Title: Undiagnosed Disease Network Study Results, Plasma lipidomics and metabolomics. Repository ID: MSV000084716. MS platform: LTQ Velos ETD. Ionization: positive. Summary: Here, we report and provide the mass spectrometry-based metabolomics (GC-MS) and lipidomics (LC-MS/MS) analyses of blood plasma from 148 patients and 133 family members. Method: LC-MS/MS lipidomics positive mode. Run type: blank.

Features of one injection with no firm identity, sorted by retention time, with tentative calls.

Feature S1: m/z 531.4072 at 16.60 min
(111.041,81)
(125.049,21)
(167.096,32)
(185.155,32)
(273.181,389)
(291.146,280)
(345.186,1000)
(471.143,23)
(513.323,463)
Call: Ion formula probably C30H59O5S+. A better scan would help confirm this. Much of the strong signal is not assigned to this ion.

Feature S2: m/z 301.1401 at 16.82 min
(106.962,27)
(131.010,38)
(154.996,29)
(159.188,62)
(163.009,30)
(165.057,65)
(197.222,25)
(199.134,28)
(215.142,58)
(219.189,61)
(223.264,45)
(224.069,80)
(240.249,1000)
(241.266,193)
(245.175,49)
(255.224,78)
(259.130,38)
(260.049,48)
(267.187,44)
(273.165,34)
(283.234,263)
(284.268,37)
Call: The ion is C16H22NaO4+. This ion alone may not settle the call.

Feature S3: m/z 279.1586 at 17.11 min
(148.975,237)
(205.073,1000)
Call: The ion is C16H23O4+. A better scan would help confirm this. Much of the strong signal is not assigned to this ion.

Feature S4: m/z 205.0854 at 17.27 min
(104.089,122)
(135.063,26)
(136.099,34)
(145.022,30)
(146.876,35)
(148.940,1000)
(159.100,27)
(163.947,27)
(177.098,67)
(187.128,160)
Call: Ion formula probably C12H13O3+. A better scan would help confirm this. Much of the strong signal is not assigned to this ion.

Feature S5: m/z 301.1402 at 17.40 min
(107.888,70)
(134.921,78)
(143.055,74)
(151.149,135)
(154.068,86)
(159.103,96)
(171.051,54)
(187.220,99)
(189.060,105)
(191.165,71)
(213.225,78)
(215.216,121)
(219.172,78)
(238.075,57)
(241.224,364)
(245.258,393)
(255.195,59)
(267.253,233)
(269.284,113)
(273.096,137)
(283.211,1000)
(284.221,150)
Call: The ion is C16H22NaO4+. This ion alone may not settle the call.

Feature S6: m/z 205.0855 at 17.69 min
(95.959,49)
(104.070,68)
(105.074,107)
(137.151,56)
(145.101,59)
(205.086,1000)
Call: Ion formula probably C12H13O3+. A better scan would help confirm this.

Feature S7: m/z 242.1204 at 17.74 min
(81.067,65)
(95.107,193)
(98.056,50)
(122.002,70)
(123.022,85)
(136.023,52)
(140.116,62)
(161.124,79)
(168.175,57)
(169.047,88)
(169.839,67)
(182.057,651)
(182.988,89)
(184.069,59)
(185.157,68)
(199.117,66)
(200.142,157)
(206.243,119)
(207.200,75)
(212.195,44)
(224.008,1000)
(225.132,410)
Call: Ion formula probably C12H20NO2S+. A better scan would help confirm this. Much of the strong signal is not assigned to this ion.

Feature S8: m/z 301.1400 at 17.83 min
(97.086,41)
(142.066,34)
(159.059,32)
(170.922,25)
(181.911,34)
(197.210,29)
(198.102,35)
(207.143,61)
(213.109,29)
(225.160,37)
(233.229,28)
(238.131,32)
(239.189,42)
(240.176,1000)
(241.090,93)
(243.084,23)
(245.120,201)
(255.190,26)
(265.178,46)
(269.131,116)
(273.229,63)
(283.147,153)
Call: The ion is C16H22NaO4+. This ion alone may not settle the call.

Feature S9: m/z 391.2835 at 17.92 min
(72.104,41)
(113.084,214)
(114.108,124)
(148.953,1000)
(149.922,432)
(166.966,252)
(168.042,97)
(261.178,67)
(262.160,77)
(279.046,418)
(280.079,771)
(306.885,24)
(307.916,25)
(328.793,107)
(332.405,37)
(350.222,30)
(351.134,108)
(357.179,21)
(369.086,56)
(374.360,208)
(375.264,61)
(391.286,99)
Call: Ion formula probably C24H39O4+. A better scan would help confirm this. Much of the strong signal is not assigned to this ion.

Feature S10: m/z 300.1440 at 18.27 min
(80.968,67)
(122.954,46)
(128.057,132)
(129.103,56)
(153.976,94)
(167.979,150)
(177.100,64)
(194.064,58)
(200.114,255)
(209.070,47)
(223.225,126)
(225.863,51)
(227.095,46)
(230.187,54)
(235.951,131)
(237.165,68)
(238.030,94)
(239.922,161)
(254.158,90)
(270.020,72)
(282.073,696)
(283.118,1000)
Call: Mass differences fit NH3 to 283.118. Low-mass fragments fit 129.103 C6H13N2O+.

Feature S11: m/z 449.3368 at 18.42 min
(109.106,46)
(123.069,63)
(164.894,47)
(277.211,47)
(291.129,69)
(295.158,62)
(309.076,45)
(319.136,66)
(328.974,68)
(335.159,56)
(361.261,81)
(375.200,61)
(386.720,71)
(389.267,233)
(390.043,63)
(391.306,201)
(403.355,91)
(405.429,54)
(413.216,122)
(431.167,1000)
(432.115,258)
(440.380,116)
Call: Ion formula probably C26H45N2O4+. A better scan would help confirm this. Much of the strong signal is not assigned to this ion.

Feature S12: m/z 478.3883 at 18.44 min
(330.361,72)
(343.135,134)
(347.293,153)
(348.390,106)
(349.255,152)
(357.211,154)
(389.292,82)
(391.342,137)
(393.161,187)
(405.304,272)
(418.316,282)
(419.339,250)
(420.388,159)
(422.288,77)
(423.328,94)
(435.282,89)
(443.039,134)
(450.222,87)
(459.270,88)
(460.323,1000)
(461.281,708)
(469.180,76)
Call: Ion formula probably C29H52NO4+. Much of the strong signal is not assigned to this ion.

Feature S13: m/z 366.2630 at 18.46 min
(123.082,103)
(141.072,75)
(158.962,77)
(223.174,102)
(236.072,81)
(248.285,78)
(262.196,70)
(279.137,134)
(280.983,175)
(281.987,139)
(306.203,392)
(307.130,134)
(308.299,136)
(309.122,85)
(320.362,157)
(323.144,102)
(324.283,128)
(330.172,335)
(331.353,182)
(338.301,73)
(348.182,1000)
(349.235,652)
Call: Ion formula probably C21H36NO4+. Much of the strong signal is not assigned to this ion.

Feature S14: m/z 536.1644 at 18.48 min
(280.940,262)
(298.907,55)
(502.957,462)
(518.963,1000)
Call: Likely siloxane background ion. A better scan would help confirm this. Confidence 0.93.

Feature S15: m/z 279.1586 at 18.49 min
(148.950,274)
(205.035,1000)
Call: The ion is C16H23O4+. A better scan would help confirm this. Much of the strong signal is not assigned to this ion.

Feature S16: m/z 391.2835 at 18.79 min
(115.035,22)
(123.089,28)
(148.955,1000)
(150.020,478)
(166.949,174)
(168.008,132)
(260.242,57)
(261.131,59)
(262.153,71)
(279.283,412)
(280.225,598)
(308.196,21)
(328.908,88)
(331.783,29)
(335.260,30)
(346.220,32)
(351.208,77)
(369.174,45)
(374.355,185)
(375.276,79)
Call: Ion formula probably C24H39O4+. A better scan would help confirm this. Much of the strong signal is not assigned to this ion.

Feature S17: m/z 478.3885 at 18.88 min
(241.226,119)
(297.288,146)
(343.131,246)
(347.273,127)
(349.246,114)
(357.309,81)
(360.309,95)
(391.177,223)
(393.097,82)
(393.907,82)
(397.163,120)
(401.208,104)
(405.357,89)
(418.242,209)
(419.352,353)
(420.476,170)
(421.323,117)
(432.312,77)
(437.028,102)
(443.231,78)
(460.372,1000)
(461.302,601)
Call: Fragment formulas: 419.352 C27H47O3+, 360.309 C20H42NO4+, 347.273 C26H35+. Ion formula probably C29H52NO4+.

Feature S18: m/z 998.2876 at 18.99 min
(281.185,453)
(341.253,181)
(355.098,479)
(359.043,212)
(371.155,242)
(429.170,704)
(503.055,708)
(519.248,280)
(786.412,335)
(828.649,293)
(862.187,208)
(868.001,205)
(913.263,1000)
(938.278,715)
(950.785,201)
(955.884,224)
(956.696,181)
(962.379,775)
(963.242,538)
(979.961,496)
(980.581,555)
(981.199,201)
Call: Likely siloxane background ion. A better scan would help confirm this. Confidence 0.92.

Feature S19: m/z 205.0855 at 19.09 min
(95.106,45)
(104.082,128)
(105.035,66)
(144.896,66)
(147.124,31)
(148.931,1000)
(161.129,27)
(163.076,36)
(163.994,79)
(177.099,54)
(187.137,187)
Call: Ion formula probably C12H13O3+. A better scan would help confirm this. Much of the strong signal is not assigned to this ion.

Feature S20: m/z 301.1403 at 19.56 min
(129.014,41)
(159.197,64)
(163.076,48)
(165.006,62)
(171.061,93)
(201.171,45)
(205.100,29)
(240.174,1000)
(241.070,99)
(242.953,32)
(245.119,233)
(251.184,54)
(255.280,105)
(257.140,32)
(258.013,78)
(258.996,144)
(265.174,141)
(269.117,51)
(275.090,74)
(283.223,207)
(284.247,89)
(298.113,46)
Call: The ion is C16H22NaO4+. This ion alone may not settle the call.

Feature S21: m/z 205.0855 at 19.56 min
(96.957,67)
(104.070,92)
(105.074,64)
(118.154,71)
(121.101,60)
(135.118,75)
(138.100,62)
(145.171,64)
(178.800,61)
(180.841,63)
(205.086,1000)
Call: Ion formula probably C12H13O3+. A better scan would help confirm this.

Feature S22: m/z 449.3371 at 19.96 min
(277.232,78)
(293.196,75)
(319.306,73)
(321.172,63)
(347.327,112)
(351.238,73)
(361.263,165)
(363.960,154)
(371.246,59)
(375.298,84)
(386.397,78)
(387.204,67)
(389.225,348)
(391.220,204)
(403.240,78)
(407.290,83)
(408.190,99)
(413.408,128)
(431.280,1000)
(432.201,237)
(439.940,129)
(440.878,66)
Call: Ion formula probably C26H45N2O4+. A better scan would help confirm this. Much of the strong signal is not assigned to this ion.
